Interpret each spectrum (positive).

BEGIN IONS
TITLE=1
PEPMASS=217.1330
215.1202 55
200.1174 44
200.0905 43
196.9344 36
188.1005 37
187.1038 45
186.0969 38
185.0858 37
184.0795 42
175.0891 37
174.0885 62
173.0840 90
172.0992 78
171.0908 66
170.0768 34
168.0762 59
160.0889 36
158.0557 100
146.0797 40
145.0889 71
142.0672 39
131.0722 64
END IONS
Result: Ion formula C13H17N2O+; adduct and structure open. Much of the strong signal is not assigned to this ion. tR 214 s.

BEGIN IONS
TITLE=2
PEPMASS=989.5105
331.1840 7
330.1813 44
305.1491 6
303.1894 22
302.1873 100 C17H24N3O2+
274.1913 6
259.1429 5
217.0977 11 C12H13N2O2+
191.1169 4
163.1225 6 C10H15N2+
END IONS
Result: Best ion formula, uncertain: C54H69N8O10+. This ion alone may not settle the call. (p = 0.75). tR 292 s.

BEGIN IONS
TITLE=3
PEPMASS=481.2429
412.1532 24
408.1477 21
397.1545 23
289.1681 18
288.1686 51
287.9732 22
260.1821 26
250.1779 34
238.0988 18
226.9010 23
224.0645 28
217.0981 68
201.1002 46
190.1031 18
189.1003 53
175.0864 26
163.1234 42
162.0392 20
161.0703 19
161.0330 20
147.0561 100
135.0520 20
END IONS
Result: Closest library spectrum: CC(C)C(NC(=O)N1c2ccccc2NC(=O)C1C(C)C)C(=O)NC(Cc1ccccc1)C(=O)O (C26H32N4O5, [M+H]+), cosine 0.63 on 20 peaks; too weak to name it. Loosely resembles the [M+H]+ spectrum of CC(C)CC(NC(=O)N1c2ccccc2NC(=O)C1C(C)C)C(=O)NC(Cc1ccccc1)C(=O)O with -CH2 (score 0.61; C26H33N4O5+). tR 285 s.

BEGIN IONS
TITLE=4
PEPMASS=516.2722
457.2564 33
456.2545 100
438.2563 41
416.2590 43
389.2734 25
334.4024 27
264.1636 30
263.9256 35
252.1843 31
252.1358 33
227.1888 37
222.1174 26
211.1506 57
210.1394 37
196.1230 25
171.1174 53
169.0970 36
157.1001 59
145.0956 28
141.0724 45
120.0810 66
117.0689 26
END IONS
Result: Precursor loses C2H4O2 to 456.2545. By mass alone: 145.0956 C6H13N2O2+. tR 305 s.

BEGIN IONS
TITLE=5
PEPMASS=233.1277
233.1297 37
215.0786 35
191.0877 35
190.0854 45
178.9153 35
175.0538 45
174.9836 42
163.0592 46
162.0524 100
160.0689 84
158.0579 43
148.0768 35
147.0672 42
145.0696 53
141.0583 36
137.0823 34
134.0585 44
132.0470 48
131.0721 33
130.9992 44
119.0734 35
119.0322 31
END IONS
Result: Ion formula C13H17N2O2+; adduct and structure open. A better scan would help confirm this. Much of the strong signal is not assigned to this ion. tR 191 s.

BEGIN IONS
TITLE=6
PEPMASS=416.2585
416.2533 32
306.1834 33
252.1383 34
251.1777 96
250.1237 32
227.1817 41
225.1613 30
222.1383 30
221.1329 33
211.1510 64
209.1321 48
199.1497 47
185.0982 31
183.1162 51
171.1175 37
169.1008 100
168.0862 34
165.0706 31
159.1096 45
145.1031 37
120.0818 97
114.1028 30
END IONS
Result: Candidate ion formulas, none certain: C25H38NO2S+ 0.14. tR 306 s.

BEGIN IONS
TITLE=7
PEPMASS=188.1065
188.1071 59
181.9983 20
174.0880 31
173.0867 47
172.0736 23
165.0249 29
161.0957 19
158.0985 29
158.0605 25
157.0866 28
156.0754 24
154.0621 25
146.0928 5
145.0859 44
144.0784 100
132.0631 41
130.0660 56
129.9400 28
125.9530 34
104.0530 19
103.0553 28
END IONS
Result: Best ion formula, uncertain: C12H14NO+. A better scan would help confirm this. Much of the strong signal is not assigned to this ion. tR 207 s.

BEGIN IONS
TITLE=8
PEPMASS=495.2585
274.1885 44
259.1425 42
243.1619 37
241.0931 36 C9H13N4O4+
235.9414 37
234.1159 36
231.0782 36 C12H11N2O3+
229.1007 40 C18H13+
217.0981 100 C12H13N2O2+
211.1532 39
211.0924 39
189.1064 40
179.0440 86 C8H7N2O3+
175.0784 37
166.9555 43
164.1286 39 C7H18NO3+
163.1230 57 C10H15N2+
161.0297 41
147.1119 39 C6H15N2O2+
147.0540 88 C8H7N2O+
135.0576 59
103.0664 46
END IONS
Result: [M+H]+ of C27H34N4O5; probably CCC(C)C(NC(=O)N1c2ccccc2NC(=O)C1C(C)C)C(=O)NC(Cc1ccccc1)C(=O)O or a near isomer. Class: Carboxylic acids and derivatives. A better scan would help confirm this. (p = 0.76). tR 317 s.
Possible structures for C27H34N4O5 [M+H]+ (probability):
  CCC(C)C(NC(=O)N1c2ccccc2NC(=O)C1C(C)C)C(=O)NC(Cc1ccccc1)C(=O)O 21%
  CC(C)CC(NC(=O)N1c2ccccc2NC(=O)C1C(C)C)C(=O)NC(Cc1ccccc1)C(=O)O 12%
  none of these 67%

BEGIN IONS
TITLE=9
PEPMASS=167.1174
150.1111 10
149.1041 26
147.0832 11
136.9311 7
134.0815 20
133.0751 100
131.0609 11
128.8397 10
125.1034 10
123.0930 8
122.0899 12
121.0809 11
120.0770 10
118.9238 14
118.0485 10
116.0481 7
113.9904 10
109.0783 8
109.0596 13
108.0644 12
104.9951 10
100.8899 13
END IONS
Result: Ion C9H15N2O+, likely [M+H]+ of C9H14N2O; structure open. Much of the strong signal is not assigned to this ion. tR 205 s.

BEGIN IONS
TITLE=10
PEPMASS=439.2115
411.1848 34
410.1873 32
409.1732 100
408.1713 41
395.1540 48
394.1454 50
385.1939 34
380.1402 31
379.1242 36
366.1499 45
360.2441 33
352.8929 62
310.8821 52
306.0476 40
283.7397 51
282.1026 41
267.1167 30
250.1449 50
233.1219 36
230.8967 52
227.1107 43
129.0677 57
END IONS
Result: Precursor loses C2H4 to 411.1848, CH5N to 408.1713, C3H9N to 380.1402. tR 234 s.

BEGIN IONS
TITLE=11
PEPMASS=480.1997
480.1974 100 C25H31NNaO7+ precursor
454.2126 9
440.1136 8
425.1432 20
424.1346 23 C21H23NNaO7+
408.1836 7
401.1649 10
384.1504 16
383.1439 18 C20H24NaO6+
365.1263 11
358.2599 10
346.6803 9
325.1389 10 C18H22NaO4+
269.0878 8
256.2828 10
245.0277 10
198.1848 8 C12H24NO+
181.0674 8 C13H9O+
180.0672 7 C9H10NO3+
178.0590 7
139.0561 8 C11H7+
136.0310 9
END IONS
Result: [M+Na]+ of C25H31NO7; best candidate, uncertain: CCCCc1cc(=O)oc2c3c(cc(OCC(=O)N4CCCC4C(=O)O)c12)OC(C)(C)CC3. This ion alone may not settle the call. (p = 0.55). tR 318 s.

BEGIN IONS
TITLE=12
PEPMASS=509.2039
509.2032 100 C29H30N2NaO5+ precursor
489.2077 8
489.1461 8
459.2998 7
347.1620 8
325.1926 8
316.1966 9
301.0507 9
300.1466 11
284.1689 10
272.2088 9
266.1612 8
251.0775 8
242.9632 10
223.1462 9
211.0837 9 C11H12N2NaO+
195.1340 13
158.0531 8
150.1084 8
147.0612 8
120.0745 9
117.0685 9
END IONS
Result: [M+Na]+ of C29H30N2O5; probably Cc1c(CC(=O)N2CC3CC(C2)c2cccc(=O)n2C3)c(=O)oc2cc3occ(C(C)(C)C)c3cc12 or a near isomer. This ion alone may not settle the call. (p = 0.85). tR 307 s.

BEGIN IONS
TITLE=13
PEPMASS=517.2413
517.2437 62 C27H34N4NaO5+ precursor
490.2146 8
371.1782 21
370.1734 69
369.1873 9
352.1664 11
335.1270 6
328.1391 8
327.1311 17
326.1725 8
325.1755 32
324.1698 100
303.2014 7
302.1842 14
257.0934 12
256.1085 6
217.0962 10
213.0971 16
189.0724 10
188.0684 64
163.1241 13 C10H15N2+
147.0555 17 C8H7N2O+
END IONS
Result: [M+Na]+ of C27H34N4O5; probably CCC(C)C(NC(=O)N1c2ccccc2NC(=O)C1C(C)C)C(=O)NC(Cc1ccccc1)C(=O)O or a near isomer. Class: Carboxylic acids and derivatives. (p = 0.74). tR 291 s.
Possible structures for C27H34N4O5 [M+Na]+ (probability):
  CCC(C)C(NC(=O)N1c2ccccc2NC(=O)C1C(C)C)C(=O)NC(Cc1ccccc1)C(=O)O 9%
  CC(C)CC(NC(=O)N1c2ccccc2NC(=O)C1C(C)C)C(=O)NC(Cc1ccccc1)C(=O)O 7%
  none of these 84%

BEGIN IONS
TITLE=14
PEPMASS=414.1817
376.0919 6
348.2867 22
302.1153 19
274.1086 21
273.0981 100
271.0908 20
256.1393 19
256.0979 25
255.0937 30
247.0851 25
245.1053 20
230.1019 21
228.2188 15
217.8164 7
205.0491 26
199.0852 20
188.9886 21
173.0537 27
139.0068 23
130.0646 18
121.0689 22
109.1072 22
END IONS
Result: Ion formula C25H24N3O3+; adduct and structure open. This ion alone may not settle the call. Much of the strong signal is not assigned to this ion. tR 300 s.

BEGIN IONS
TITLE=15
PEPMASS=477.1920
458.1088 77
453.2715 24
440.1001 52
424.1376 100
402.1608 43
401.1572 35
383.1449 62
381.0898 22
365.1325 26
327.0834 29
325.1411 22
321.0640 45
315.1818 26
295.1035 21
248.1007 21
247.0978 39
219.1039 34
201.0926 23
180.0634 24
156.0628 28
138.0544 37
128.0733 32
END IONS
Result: Precursor loses C2H5NO2 to 402.1608. tR 322 s.

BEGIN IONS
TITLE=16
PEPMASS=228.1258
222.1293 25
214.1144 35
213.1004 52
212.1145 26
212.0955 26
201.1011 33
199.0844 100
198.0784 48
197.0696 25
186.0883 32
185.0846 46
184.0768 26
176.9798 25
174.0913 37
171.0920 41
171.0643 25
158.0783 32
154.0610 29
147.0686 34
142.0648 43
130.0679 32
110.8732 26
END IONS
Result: Unknown. tR 235 s.

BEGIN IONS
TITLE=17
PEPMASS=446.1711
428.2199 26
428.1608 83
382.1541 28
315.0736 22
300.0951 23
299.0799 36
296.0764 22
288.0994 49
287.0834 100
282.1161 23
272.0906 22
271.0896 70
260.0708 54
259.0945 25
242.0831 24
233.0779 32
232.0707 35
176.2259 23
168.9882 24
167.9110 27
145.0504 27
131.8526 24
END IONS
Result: Precursor loses H2O to 428.1608, CH2O2 + H2O to 382.1541. Candidate ion formulas, none certain: C25H24N3O5+ 0.40. tR 305 s.

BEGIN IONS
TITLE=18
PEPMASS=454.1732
451.2077 41
437.1871 36
436.1873 51
435.1756 34
421.1676 51
419.1739 28
408.1740 40 C24H23N3NaO2+
408.1414 26
383.1653 32 C24H24NaO3+
377.1503 30
365.1566 27 C24H22NaO2+
342.0952 32
341.0879 100 C19H14N2NaO3+
322.0954 26 C19H13N3NaO+
310.8751 26
307.6793 29
252.1383 34
239.0823 29
236.0850 28 C14H10N3O+
201.1031 38 C12H13N2O+
172.0524 26
156.0627 27 C5H11NNaO3+
END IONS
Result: Ion C25H25N3NaO4+, likely [M+Na]+ of C25H25N3O4; structure open. Class: Carboxylic acids and derivatives. This ion alone may not settle the call. (p = 0.89). tR 297 s.

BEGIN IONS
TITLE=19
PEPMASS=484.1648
420.1577 13
389.1851 7
303.0781 9
247.0353 8
242.1074 13
241.1100 18
236.7923 7
216.0665 8
198.0953 16 C10H16NOS+
178.9872 8
176.0242 13
175.0311 8
174.0211 12
161.0903 17
160.0871 100 C9H10N3+
159.0790 14
151.9700 7
147.0614 10
135.0440 7 C8H7O2+
132.0424 12
127.0591 9 C7H11S+
119.0590 10 C7H7N2+
END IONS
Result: Best ion formula, uncertain: C23H26N5O5S+. (p = 0.75). tR 225 s.

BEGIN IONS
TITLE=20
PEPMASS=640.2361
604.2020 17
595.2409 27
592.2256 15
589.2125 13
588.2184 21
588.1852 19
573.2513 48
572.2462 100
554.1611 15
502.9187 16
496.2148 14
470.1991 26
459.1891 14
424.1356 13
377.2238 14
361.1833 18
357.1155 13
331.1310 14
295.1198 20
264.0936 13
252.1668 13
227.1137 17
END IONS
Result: No confident match or formula. tR 267 s.

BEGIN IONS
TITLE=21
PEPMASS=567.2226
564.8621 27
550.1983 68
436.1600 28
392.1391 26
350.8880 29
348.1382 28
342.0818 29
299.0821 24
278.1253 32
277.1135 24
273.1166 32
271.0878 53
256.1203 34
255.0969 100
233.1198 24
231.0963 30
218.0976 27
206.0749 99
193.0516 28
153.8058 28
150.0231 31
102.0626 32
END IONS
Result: Precursor loses NH3 to 550.1983. Candidate ion formulas, none certain: C32H31N4O6+ 0.20. tR 304 s.

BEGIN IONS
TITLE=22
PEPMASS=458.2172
403.1674 25
403.1416 23
402.1588 14 C21H24NO7+
288.0928 16
287.0906 22 C16H15O5+
273.1226 13
261.1186 14
248.0956 22
247.0969 100 C14H15O4+
243.1123 17
219.1006 32 C13H15O3+
205.0514 24 C11H9O4+
191.0349 16 C10H7O4+
185.8932 15
177.0909 16 C11H13O2+
157.0665 15
156.0655 56 C7H10NO3+
128.0689 21
125.0208 13
123.0833 13
100.0727 13
99.0687 13
END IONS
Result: [M+H]+ of C25H31NO7; best candidate, uncertain: CCCCc1cc(=O)oc2c3c(cc(OCC(=O)N4CCCC4C(=O)O)c12)OC(C)(C)CC3. Class: Coumarins and derivatives. (p = 0.60). tR 317 s.
Possible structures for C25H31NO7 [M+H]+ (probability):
  CCCCc1cc(=O)oc2c3c(cc(OCC(=O)N4CCCC4C(=O)O)c12)OC(C)(C)CC3 60%
  none of these 40%

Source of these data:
Mass spectrometer: maXis
Preparation in this study: Compounds diluted from 10 mM DMSO stock to 10 µM in methanol; Kinetex C18 column, 7 min water-acetonitrile gradient with 0.1% formic acid; maXis qTOF, positive ESI, data-dependent MS/MS.
Study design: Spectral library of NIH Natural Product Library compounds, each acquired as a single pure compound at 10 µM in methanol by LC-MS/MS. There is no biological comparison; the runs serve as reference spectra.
Run type: standard
Material: natural product library compound MLS000697730
Method: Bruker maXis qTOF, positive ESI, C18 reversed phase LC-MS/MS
Dataset: NIH Natural Products Library
Accession: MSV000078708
